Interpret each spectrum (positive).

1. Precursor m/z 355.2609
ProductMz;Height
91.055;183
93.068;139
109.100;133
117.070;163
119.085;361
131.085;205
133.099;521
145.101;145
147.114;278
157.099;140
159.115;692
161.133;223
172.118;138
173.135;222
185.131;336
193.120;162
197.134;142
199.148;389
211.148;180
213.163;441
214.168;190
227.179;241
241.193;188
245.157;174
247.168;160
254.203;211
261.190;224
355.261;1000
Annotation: Best ion formula, uncertain: C22H36NaO2+. A better scan would help confirm this. (p = 0.83). Retention time: 280 s.

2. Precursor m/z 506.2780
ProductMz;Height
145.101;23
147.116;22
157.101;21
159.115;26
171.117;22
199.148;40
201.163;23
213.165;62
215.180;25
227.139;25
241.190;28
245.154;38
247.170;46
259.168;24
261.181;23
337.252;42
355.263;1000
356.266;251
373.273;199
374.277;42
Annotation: Composition C24H44NO8S+; not identified further. A better scan would help confirm this. Retention time: 280 s.

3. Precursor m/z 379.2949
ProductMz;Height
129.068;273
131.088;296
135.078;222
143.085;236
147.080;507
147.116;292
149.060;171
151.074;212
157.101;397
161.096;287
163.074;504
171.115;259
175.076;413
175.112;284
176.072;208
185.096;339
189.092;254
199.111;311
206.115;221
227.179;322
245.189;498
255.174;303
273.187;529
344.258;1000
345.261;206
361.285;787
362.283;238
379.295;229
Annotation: Fragments: 361.285 C22H37N2O2+, 344.258 C22H34NO2+, 147.080 C10H11O+. Best ion formula, uncertain: C22H39N2O3+. (p = 0.54). Retention time: 290 s.

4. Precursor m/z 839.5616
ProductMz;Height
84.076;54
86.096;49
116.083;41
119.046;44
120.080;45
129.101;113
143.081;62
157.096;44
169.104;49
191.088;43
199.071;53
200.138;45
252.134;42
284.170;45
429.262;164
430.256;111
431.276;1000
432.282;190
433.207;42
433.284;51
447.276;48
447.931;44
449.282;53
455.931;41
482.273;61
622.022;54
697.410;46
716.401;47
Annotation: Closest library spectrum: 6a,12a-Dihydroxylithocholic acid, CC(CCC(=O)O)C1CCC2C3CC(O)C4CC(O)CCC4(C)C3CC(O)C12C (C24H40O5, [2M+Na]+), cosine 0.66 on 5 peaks; too weak to name it. Low-mass fragments fit 143.081 C6H11N2O2+. Retention time: 294 s.

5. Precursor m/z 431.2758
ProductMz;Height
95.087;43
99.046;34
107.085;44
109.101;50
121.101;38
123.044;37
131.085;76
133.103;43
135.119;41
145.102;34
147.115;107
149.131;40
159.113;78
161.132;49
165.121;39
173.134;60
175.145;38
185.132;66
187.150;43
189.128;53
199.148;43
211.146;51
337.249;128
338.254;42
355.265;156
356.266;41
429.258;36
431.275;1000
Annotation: Main product ions: 337.249 C22H34NaO+, 189.128 C13H17O+, 185.132 C14H17+, 161.132 C12H17+, 131.085 C10H11+, 109.101 C8H13+. Composition C24H40NaO5+; not identified further. (p = 0.98). Retention time: 301 s.

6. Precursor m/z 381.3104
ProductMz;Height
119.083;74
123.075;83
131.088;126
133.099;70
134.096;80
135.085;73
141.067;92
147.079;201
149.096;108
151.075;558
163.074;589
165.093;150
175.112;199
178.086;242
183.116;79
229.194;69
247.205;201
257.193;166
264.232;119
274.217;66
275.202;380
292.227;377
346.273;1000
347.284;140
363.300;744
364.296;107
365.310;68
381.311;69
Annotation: Fragments: 363.300 C22H39N2O2+, 346.273 C22H36NO2+. Best ion formula, uncertain: C22H41N2O3+. (p = 0.55). Retention time: 306 s.

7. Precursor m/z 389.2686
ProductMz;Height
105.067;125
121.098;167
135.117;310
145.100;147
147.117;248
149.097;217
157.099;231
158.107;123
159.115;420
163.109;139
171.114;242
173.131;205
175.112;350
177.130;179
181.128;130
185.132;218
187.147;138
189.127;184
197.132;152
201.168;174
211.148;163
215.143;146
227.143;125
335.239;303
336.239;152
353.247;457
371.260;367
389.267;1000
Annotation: Assigned ions: 353.247 C24H33O2+, 185.132 C14H17+, 175.112 C12H15O+, 173.131 C13H17+, 147.117 C11H15+, 135.117 C10H15+. Composition C24H37O4+; not identified further. Retention time: 309 s.

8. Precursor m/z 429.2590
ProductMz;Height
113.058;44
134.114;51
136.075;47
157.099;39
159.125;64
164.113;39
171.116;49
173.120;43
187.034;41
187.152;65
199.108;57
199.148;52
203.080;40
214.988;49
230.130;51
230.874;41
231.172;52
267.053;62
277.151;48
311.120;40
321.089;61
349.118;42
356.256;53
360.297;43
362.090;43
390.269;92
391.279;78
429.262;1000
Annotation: Best ion formula, uncertain: C24H38NaO5+. A better scan would help confirm this. Retention time: 310 s.

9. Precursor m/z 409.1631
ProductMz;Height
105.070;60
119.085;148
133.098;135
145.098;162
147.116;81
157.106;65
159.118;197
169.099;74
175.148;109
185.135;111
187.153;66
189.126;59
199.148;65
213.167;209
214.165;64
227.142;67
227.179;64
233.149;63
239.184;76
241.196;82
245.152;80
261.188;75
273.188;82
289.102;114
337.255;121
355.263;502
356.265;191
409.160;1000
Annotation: Best ion formula, uncertain: C22H26NaO6+. A better scan would help confirm this. Retention time: 313 s.

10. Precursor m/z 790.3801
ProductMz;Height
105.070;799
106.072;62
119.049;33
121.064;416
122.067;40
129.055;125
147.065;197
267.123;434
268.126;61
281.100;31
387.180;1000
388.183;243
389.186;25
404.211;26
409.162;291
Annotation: Best ion formula, uncertain: C44H56NO12+. This ion alone may not settle the call. (p = 0.60). Retention time: 316 s.

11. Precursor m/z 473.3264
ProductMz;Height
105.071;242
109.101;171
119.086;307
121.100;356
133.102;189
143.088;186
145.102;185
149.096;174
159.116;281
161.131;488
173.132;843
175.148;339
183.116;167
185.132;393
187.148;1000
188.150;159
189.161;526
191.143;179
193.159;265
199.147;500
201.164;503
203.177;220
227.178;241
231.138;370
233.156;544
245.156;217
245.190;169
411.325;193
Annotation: Fragment formulas: 187.148 C14H19+, 173.132 C13H17+. Likely formula C29H44O5 ([M+H]+, ion C29H45O5+). (p = 0.84). Retention time: 318 s.

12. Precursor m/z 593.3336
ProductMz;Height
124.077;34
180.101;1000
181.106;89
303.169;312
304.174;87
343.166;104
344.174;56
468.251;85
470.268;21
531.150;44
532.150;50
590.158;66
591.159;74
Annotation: Tentatively Urobilinogen, CCC1=C(C)C(Cc2[nH]c(Cc3[nH]c(CC4NC(=O)C(C)=C4CC)c(C)c3CCC(=O)O)c(CCC(=O)O)c2C)NC1=O (C33H44N4O6, [M+H]+). Class: Tetrapyrroles and derivatives. (p = 0.64). Retention time: 320 s.
Structure candidates for C33H44N4O6 [M+H]+, most likely first: 0.64 Urobilinogen, CCC1=C(C)C(Cc2[nH]c(Cc3[nH]c(CC4NC(=O)C(C)=C4CC)c(C)c3CCC(=O)O)c(CCC(=O)O)c2C)NC1=O; 0.06 CCC1=C(C)C(Cc2[nH]c(Cc3[nH]c(CC4NC(=O)C(CC)=C4C)c(C)c3CCC(=O)O)c(CCC(=O)O)c2C)NC1=O; 0.30 not listed

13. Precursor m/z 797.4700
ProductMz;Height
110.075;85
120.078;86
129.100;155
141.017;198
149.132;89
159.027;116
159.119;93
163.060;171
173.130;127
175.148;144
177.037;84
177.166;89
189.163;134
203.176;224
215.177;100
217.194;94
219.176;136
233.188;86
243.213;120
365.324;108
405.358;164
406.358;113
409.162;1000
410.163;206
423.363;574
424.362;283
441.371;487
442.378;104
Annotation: Low-mass fragments fit 149.132 C11H17+. Retention time: 327 s.

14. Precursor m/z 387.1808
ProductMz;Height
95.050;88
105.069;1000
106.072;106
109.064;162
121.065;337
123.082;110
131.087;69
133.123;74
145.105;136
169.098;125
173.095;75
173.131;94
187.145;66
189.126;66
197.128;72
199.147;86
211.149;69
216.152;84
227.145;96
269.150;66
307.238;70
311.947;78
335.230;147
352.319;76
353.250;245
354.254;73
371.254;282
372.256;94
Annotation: Fragments: 121.065 C8H9O+, 105.069 C8H9+. Best ion formula, uncertain: C22H27O6+. (p = 0.59). Retention time: 328 s.
Structure candidates for C22H26O6 [M+H]+, most likely first: 0.47 Cc1ccc(C2OC3COC(c4ccc(C)cc4)OC3C(C(O)CO)O2)cc1; 0.53 not listed

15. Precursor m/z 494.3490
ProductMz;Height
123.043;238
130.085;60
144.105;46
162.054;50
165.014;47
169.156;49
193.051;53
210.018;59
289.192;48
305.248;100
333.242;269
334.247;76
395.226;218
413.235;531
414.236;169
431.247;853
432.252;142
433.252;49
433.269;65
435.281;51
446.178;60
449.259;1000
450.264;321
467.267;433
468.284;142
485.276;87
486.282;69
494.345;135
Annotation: Best ion formula, uncertain: C28H48NO6+. A better scan would help confirm this. Much of the strong signal is not assigned to this ion. Retention time: 331 s.

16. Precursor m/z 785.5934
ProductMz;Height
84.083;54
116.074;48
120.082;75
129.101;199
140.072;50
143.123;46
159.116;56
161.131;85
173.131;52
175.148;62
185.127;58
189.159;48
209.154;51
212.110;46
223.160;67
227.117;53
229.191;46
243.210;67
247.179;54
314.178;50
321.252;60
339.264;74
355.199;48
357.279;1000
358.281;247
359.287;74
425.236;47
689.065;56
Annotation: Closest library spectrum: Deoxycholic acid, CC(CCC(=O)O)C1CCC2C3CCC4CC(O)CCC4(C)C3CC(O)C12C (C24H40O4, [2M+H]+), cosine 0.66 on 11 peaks; too weak to name it. Retention time: 332 s.

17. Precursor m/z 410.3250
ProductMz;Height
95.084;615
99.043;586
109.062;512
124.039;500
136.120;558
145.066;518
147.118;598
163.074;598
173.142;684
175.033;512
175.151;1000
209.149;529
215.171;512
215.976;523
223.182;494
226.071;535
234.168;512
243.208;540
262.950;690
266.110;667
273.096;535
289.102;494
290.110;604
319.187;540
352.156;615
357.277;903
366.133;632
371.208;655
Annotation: Best ion formula, uncertain: C24H44NO4+. A better scan would help confirm this. Retention time: 333 s.

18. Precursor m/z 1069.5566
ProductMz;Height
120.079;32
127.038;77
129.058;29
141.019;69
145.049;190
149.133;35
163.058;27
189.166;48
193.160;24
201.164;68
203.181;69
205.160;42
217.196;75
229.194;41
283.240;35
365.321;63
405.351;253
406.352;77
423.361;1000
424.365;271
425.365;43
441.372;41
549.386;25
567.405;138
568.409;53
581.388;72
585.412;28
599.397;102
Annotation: Peaks explained: 599.397 C29H59O12+, 423.361 C30H47O+, 405.351 C30H45+, 145.049 C6H9O4+. [M+H]+ of C54H84O21; probably Soyasaponin bg, CC1=C(O)C(=O)CC(OC2CC(C)(C)CC3C4=CCC5C6(C)CCC(OC7OC(C(=O)O)C(O)C(O)C7OC7OC(CO)C(O)C(O)C7OC7OC(C)C(O)C(O)C7O)C(C)(CO)C6CCC5(C)C4(C)CCC23C)O1 or a near isomer. (p = 0.71). Retention time: 338 s.
Structure candidates for C54H84O21 [M+H]+, most likely first: 0.71 Soyasaponin bg, CC1=C(O)C(=O)CC(OC2CC(C)(C)CC3C4=CCC5C6(C)CCC(OC7OC(C(=O)O)C(O)C(O)C7OC7OC(CO)C(O)C(O)C7OC7OC(C)C(O)C(O)C7O)C(C)(CO)C6CCC5(C)C4(C)CCC23C)O1; 0.29 not listed

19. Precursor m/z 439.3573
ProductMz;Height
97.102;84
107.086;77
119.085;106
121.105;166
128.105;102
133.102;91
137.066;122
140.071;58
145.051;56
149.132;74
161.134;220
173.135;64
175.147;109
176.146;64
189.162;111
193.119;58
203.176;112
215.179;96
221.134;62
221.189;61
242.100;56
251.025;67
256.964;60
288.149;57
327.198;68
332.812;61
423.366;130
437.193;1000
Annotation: Composition C30H47O2+; not identified further. A better scan would help confirm this. Much of the strong signal is not assigned to this ion. Retention time: 342 s.

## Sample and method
Organism: Mus musculus
MS platform: impact
Study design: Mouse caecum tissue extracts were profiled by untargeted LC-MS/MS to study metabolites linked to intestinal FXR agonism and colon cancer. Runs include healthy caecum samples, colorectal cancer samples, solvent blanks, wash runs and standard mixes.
Sample metadata: health: healthy; extract: methanol-water (1:1); method: C18 RP-UHPLC, Bruker Maxis Impact, positive ESI; material: caecum tissue
Study: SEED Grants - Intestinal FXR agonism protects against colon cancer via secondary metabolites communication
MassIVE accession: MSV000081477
